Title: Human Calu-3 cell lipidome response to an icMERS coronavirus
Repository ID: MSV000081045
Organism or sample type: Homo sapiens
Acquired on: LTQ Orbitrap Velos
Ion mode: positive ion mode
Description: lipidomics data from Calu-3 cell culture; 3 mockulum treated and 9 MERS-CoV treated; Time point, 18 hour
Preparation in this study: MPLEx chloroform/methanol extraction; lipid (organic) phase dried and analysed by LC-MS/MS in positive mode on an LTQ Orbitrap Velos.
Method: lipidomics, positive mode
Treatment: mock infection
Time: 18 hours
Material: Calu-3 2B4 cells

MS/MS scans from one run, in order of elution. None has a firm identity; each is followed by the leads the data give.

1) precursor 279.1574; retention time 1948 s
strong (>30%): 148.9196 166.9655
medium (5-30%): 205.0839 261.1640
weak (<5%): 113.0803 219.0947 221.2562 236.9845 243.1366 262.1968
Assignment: Ion formula C16H23O4+; adduct and structure open. A better scan would help confirm this. Some main peaks are unassigned, so the spectrum may be mixed.

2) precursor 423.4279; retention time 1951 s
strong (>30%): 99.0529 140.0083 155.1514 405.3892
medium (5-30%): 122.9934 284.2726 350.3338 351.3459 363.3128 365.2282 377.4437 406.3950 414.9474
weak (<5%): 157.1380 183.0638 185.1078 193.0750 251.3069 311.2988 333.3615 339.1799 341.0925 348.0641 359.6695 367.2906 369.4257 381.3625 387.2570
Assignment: Ion formula probably C27H55N2O+. A better scan would help confirm this. Some main peaks are unassigned, so the spectrum may be mixed.

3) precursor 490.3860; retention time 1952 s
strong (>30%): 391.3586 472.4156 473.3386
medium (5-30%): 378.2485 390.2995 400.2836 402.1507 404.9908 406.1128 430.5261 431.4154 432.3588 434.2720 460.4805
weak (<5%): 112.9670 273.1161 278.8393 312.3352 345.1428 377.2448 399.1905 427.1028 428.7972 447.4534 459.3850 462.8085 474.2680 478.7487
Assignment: Ion formula probably C30H52NO4+. A better scan would help confirm this.

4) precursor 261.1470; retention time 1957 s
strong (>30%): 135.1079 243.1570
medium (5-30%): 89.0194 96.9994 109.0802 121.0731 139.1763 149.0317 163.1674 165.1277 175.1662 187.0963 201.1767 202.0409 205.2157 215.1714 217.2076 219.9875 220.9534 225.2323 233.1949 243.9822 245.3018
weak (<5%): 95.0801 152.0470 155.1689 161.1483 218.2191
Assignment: Ion formula probably C16H21O3+. A better scan would help confirm this. Some main peaks are unassigned, so the spectrum may be mixed.

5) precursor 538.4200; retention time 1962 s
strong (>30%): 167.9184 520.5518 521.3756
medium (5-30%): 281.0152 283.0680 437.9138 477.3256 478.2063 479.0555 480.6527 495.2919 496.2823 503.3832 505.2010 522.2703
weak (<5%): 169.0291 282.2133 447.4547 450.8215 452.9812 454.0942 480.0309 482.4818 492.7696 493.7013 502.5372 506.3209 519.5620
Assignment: Ion formula C28H61NO6P+; adduct and structure open. A better scan would help confirm this.

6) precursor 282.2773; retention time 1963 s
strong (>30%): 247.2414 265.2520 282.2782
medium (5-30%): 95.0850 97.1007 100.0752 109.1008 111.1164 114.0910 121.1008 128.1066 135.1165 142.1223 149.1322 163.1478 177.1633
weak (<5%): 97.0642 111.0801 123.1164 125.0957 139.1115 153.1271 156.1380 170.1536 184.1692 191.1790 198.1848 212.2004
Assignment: A weak lead: FA 18:1 amide, C18H35NO, [M+H]+. Confidence 0.61.
Peak assignments: m/z 282.2782 precursor; m/z 265.2520 C18H33O+ loss of NH3; m/z 247.2414 C18H31+ loss of H2O + NH3; m/z 212.2004 C13H26NO+ loss of C5H10; m/z 198.1848 C12H24NO+ loss of C6H12; m/z 184.1692 C11H22NO+ loss of C7H14; m/z 170.1536 C10H20NO+; m/z 156.1380 C9H18NO+; m/z 153.1271 C10H17O+; m/z 149.1322 C11H17+; m/z 142.1223 C8H16NO+; m/z 139.1115 C9H15O+; m/z 135.1165 C10H15+; m/z 128.1066 C7H14NO+; m/z 125.0957 C8H13O+; m/z 123.1164 C9H15+; m/z 121.1008 C9H13+; m/z 114.0910 C6H12NO+; m/z 111.1164 C8H15+; m/z 111.0801 C7H11O+; m/z 109.1008 C8H13+; m/z 100.0752 C5H10NO+; m/z 97.1007 C7H13+; m/z 97.0642 C6H9O+; m/z 95.0850 C7H11+

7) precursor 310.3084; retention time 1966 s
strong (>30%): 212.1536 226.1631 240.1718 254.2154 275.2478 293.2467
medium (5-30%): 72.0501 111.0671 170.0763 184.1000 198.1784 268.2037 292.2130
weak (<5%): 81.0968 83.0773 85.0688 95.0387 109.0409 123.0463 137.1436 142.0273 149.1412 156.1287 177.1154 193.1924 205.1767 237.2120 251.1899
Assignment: Ion formula probably C20H40NO+. A better scan would help confirm this. Some main peaks are unassigned, so the spectrum may be mixed.

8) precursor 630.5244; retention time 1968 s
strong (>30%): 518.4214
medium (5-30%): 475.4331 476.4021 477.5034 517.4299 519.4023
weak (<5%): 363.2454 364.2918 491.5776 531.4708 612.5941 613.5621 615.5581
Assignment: Reads as inorganic or metal-containing ion. A better scan would help confirm this. Confidence 0.77.
